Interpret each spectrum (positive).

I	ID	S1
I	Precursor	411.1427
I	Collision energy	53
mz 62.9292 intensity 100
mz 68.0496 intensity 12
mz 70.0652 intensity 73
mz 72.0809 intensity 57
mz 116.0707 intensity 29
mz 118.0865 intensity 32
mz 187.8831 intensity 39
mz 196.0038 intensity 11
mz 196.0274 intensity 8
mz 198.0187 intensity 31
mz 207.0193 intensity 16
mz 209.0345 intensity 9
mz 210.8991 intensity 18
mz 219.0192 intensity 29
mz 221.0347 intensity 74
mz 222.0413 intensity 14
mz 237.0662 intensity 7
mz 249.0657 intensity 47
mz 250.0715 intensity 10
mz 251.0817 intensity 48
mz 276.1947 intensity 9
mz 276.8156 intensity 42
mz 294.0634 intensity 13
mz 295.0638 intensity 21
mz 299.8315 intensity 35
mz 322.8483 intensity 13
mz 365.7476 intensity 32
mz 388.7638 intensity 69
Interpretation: Low-mass fragments fit 118.0865 C5H12NO2+, 116.0707 C5H10NO2+, 72.0809 C4H10N+, 70.0652 C4H8N+, 68.0496 C4H6N+. Formula: undetermined. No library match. The spectrum may be mixed. Observed at 12.2 min.

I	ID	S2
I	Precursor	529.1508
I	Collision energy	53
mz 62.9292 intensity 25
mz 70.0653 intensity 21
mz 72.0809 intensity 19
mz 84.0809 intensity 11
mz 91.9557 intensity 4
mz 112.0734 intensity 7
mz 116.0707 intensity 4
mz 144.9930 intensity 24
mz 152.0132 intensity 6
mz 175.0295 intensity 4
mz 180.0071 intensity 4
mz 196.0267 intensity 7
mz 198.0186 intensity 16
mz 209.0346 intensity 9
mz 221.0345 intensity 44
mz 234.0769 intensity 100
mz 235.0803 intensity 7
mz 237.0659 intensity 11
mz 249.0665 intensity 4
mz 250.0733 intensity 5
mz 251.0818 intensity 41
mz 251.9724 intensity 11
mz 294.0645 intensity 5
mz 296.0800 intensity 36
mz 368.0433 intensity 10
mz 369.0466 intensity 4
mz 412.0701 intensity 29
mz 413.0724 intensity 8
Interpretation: Low-mass fragments fit 84.0809 C5H10N+, 72.0809 C4H10N+, 70.0653 C4H8N+. Formula: undetermined. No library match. Observed at 12.2 min.

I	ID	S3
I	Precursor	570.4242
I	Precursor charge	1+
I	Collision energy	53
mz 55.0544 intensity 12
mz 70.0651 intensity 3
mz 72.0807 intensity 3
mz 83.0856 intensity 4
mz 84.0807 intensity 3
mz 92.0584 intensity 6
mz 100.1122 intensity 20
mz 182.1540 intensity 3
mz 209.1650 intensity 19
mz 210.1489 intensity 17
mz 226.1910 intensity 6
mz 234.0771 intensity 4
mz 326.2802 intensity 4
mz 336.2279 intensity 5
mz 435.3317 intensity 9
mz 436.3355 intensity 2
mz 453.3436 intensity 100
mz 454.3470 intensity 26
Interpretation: Low-mass fragments fit 100.1122 C6H14N+, 55.0544 C4H7+. Formula: undetermined. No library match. Observed at 12.2 min.

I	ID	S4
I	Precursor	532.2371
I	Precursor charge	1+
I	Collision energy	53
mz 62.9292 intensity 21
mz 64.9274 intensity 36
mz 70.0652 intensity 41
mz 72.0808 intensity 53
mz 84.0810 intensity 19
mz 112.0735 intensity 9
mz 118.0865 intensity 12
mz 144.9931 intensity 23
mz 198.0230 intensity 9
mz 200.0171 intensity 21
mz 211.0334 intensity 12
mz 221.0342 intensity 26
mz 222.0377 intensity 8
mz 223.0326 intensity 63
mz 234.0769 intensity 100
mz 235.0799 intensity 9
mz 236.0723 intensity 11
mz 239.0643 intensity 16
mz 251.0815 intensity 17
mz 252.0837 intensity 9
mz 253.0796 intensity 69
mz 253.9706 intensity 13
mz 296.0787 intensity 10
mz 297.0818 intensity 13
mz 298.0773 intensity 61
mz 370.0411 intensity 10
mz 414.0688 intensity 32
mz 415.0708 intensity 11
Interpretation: Low-mass fragments fit 118.0865 C5H12NO2+, 84.0810 C5H10N+, 72.0808 C4H10N+, 70.0652 C4H8N+. Formula: undetermined. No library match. Observed at 12.2 min.

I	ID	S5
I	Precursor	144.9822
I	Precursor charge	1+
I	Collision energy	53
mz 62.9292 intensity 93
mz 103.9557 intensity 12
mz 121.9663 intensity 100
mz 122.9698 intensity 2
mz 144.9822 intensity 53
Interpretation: Reads as inorganic or metal-containing ion. Observed at 12.2 min.

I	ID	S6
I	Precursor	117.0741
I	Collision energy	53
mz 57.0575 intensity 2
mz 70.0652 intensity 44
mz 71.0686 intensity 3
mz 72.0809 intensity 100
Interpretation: Tentatively Proline, O=C(O)C1CCCN1 (C5H9NO2, [M+H]+). The selected precursor is its M+1 isotope peak. Observed at 12.2 min.

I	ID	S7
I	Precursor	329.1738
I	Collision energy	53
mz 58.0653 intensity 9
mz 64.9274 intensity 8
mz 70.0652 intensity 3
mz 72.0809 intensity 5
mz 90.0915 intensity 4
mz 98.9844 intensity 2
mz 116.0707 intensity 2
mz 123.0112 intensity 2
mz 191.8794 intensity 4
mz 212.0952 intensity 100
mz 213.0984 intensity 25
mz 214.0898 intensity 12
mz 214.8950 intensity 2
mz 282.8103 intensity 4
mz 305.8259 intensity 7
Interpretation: Low-mass fragments fit 58.0653 C3H8N+. Ranked ion formulas (unconfirmed): C14H26N4O3P+ (61% of fragment height). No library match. Observed at 12.2 min.

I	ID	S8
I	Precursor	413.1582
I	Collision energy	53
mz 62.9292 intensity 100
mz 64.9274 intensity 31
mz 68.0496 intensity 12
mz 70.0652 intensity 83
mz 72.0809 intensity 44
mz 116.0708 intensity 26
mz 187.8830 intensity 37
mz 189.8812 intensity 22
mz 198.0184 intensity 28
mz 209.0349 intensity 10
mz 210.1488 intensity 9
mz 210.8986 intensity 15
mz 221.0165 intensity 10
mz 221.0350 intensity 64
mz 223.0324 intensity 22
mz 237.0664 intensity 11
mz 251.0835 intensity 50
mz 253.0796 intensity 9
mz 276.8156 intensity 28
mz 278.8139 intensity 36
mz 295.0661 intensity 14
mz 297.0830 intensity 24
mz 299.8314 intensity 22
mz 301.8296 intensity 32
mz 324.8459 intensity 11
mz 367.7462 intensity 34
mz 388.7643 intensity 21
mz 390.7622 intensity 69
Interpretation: Low-mass fragments fit 116.0708 C5H10NO2+, 72.0809 C4H10N+, 70.0652 C4H8N+, 68.0496 C4H6N+. Formula: undetermined. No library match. The spectrum may be mixed. Observed at 12.3 min.

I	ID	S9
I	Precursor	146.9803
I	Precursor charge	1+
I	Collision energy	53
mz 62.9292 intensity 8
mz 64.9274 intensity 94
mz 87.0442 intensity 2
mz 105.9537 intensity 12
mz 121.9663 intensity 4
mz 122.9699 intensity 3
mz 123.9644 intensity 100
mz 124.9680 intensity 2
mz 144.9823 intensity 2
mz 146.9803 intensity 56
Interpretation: Reads as inorganic or metal-containing ion. Observed at 12.3 min.

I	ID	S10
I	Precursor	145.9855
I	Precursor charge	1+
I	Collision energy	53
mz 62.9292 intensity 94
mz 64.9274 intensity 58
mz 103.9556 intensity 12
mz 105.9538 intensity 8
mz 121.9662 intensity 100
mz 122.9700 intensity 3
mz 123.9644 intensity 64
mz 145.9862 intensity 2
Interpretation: Reads as inorganic or metal-containing ion. Observed at 12.3 min.

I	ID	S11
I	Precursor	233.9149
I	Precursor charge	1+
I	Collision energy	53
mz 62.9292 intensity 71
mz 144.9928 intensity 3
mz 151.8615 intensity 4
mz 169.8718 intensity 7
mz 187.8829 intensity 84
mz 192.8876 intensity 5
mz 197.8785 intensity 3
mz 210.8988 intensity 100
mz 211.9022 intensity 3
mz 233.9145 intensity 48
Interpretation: Reads as inorganic or metal-containing ion. Observed at 12.3 min.

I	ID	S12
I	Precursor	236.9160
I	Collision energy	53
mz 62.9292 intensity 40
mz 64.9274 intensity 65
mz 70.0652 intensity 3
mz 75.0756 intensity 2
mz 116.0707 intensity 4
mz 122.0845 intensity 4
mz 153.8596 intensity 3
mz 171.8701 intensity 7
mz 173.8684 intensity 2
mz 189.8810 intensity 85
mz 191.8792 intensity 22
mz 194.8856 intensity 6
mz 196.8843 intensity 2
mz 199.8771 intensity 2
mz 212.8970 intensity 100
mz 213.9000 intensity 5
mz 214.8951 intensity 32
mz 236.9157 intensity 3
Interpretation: Reads as inorganic or metal-containing ion. Observed at 12.3 min.

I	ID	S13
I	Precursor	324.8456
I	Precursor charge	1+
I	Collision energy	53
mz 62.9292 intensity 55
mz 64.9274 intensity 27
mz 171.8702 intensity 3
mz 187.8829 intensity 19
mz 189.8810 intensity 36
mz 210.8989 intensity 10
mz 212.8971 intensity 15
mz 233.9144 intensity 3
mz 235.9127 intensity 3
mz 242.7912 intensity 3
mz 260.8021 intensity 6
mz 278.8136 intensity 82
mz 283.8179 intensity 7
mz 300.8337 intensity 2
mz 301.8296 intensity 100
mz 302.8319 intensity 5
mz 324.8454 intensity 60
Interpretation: Reads as inorganic or metal-containing ion. Observed at 12.3 min.

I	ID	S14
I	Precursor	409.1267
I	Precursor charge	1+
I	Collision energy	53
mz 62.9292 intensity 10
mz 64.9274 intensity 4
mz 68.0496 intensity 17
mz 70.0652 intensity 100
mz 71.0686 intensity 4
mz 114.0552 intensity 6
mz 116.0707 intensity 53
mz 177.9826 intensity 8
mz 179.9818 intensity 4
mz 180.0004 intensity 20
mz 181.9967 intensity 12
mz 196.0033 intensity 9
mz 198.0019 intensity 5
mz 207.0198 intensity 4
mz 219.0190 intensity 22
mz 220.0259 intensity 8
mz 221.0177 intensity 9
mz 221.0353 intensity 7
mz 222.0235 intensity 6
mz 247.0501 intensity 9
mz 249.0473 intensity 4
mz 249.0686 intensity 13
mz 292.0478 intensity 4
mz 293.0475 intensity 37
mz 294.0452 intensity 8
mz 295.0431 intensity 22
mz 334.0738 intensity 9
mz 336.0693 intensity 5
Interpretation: Low-mass fragments fit 116.0707 C5H10NO2+, 114.0552 C5H8NO2+, 70.0652 C4H8N+, 68.0496 C4H6N+. Formula: undetermined. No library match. Observed at 12.3 min.

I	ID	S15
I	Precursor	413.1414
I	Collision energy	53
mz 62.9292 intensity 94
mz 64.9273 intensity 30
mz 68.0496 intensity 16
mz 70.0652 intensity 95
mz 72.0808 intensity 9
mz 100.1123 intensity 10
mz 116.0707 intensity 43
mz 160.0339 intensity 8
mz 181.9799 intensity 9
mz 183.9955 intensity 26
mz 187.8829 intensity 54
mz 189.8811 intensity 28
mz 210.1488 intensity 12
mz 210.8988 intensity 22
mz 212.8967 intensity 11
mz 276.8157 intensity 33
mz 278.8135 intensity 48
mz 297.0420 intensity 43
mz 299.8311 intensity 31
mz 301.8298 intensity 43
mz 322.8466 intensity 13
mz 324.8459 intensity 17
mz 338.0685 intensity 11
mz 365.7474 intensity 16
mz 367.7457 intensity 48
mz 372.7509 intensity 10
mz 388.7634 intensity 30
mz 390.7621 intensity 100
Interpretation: Low-mass fragments fit 116.0707 C5H10NO2+, 100.1123 C6H14N+, 72.0808 C4H10N+, 70.0652 C4H8N+, 68.0496 C4H6N+. Formula: undetermined. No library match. The spectrum may be mixed. Observed at 12.3 min.

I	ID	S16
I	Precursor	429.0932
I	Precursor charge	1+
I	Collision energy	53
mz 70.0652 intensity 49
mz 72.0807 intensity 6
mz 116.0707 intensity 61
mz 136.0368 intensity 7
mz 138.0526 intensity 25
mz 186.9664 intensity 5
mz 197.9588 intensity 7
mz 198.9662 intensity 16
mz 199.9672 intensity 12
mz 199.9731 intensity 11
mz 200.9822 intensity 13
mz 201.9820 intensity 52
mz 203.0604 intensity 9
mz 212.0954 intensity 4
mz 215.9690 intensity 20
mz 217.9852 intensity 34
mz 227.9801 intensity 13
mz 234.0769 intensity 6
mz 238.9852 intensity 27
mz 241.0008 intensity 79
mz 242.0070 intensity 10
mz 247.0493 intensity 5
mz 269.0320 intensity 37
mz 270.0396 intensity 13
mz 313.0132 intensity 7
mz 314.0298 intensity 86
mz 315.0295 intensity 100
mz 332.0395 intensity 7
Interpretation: Low-mass fragments fit 116.0707 C5H10NO2+, 72.0807 C4H10N+, 70.0652 C4H8N+. Formula: undetermined. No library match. Observed at 12.3 min.

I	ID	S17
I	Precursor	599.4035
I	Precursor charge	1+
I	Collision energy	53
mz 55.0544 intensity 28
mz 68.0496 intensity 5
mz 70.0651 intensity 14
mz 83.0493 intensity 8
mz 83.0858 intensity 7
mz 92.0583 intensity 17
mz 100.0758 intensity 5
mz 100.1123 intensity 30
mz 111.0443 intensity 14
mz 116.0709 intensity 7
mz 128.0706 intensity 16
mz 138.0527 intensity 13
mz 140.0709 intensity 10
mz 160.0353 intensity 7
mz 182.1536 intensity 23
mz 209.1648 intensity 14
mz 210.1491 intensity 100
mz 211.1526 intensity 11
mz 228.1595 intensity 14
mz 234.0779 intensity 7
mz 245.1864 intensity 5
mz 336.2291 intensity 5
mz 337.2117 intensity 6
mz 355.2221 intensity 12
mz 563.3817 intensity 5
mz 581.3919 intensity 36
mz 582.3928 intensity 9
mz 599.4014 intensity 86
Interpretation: Low-mass fragments fit 140.0709 C7H10NO2+, 128.0706 C6H10NO2+, 116.0709 C5H10NO2+, 111.0443 C6H7O2+, 100.1123 C6H14N+, 100.0758 C5H10NO+, 83.0858 C6H11+, 83.0493 C5H7O+, 70.0651 C4H8N+, 55.0544 C4H7+. Ranked ion formulas (unconfirmed): C33H56N2NaO6+ (89% of fragment height). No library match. Observed at 12.3 min.

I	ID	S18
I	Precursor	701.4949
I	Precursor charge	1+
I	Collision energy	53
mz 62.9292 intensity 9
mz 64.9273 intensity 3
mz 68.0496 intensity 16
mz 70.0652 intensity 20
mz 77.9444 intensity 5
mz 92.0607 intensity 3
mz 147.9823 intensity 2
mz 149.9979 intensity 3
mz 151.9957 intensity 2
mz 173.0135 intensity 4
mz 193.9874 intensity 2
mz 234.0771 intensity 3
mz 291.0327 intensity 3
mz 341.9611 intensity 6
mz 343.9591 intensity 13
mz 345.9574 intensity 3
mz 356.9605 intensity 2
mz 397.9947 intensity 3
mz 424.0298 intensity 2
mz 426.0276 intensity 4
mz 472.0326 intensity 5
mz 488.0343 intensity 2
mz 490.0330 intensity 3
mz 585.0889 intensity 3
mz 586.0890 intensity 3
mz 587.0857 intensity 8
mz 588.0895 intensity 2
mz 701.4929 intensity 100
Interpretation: Low-mass fragments fit 70.0652 C4H8N+, 68.0496 C4H6N+. Formula: undetermined. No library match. Observed at 12.3 min.

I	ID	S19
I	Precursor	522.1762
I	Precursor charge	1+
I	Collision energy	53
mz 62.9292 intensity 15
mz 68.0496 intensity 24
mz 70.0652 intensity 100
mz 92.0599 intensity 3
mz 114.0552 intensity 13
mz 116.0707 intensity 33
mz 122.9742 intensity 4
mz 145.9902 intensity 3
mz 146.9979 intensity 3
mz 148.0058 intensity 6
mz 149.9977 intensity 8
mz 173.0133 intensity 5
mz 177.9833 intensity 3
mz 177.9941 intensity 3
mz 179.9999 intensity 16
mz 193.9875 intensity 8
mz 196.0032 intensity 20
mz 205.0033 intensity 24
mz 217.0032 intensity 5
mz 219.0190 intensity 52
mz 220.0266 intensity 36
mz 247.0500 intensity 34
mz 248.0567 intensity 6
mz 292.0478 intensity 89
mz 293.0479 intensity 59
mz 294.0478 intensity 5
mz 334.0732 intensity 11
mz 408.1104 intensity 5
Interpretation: Low-mass fragments fit 116.0707 C5H10NO2+, 114.0552 C5H8NO2+, 70.0652 C4H8N+, 68.0496 C4H6N+. Formula: undetermined. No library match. Observed at 12.3 min.

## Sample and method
Instrument: Thermo Q Exactive Orbitrap
Study design: Ovarian cancer cell lines OVCAR-5 and CaOV3 and their carboplatin-resistant derivatives were compared by untargeted metabolomics to find features of chemoresistance. Media-only controls, extraction blanks and pooled QCs were also run.
Run type: pooled QC
Method: MS/MS positive mode
Run details: chromatography: HILIC; SeQuant ZIC-pHILIC (150 x 4.2 mm, 5 um); material: Cultured cells
Dataset: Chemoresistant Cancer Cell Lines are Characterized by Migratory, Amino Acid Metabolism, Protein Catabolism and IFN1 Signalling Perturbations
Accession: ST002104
